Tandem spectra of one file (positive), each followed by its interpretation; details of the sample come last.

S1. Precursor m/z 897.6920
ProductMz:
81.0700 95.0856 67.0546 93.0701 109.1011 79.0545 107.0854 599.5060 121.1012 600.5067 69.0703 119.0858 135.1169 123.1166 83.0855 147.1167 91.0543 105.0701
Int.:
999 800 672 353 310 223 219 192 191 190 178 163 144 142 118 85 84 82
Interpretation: Ion C57H94NaO6+, likely [M+Na]+ of C57H94O6; structure open. (p = 0.90). Eluted at 10.8 min.
Annotated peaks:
- 67.0546: C5H7+
- 69.0703: C5H9+
- 79.0545: C6H7+
- 81.0700: C6H9+
- 83.0855: C6H11+
- 91.0543: C7H7+
- 93.0701: C7H9+
- 95.0856: C7H11+
- 105.0701: C8H9+
- 107.0854: C8H11+
- 109.1011: C8H13+
- 119.0858: C9H11+
- 121.1012: C9H13+
- 123.1166: C9H15+
- 135.1169: C10H15+
- 147.1167: C11H15+

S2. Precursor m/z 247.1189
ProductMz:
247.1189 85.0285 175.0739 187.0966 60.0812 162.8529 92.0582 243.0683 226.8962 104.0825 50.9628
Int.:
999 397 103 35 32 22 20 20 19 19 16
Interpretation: Tentative composition C12H15N4O2+. A better scan would help confirm this. (p = 0.70). Eluted at 1.4 min.
Annotated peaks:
- 60.0812: C3H10N+
- 85.0285: C4H5O2+
- 104.0825: C3H10N3O+
- 175.0739: C9H9N3O+•
- 247.1189: precursor

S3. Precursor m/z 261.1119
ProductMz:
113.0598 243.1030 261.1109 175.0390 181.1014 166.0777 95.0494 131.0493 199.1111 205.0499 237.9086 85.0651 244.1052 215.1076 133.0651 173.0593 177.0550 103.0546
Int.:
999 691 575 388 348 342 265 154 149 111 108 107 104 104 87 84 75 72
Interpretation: Ion C15H17O4+, likely [M+H]+ of C15H16O4; structure open. (p = 0.83). Eluted at 3.5 min.
Annotated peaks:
- 85.0651: C5H9O+
- 95.0494: C6H7O+
- 103.0546: C8H7+
- 113.0598: C6H9O2+
- 131.0493: C9H7O+
- 133.0651: C9H9O+
- 166.0777: C13H10+•
- 173.0593: C11H9O2+ (loss of C4H8O2)
- 175.0390: C10H7O3+ (loss of C5H10O)
- 177.0550: C10H9O3+ (loss of C5H8O)
- 181.1014: C14H13+ (loss of CH4O4)
- 199.1111: C14H15O+ (loss of CH2O3)
- 205.0499: C11H9O4+ (loss of C4H8)
- 215.1076: C14H15O2+ (loss of CH2O2)
- 261.1109: precursor

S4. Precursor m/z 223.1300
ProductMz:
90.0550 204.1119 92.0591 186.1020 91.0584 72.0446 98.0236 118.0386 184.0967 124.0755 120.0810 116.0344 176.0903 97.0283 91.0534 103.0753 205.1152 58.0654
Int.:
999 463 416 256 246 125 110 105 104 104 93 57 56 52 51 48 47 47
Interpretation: No annotation. Eluted at 0.6 min.

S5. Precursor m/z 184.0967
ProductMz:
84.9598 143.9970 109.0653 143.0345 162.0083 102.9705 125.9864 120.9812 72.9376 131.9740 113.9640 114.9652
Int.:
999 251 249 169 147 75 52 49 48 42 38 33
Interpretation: Tentative composition C9H14NO3+. Some main peaks are unassigned, so the spectrum may be mixed. Eluted at 2.4 min.

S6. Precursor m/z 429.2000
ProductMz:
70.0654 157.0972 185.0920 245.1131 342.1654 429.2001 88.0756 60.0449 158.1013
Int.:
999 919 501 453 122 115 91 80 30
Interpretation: No annotation. Eluted at 0.4 min.

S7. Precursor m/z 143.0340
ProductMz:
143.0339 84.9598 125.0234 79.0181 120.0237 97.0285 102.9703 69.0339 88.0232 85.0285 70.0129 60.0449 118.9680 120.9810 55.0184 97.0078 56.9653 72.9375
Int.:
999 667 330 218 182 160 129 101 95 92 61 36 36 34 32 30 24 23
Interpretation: The ion is C6H7O4+. Eluted at 2.2 min.

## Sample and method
Instrument: Q Exactive
Preparation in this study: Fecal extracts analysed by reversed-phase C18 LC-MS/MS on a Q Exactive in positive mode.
Run type: medium control
Title: ONR Primary - Rat - fecal
MassIVE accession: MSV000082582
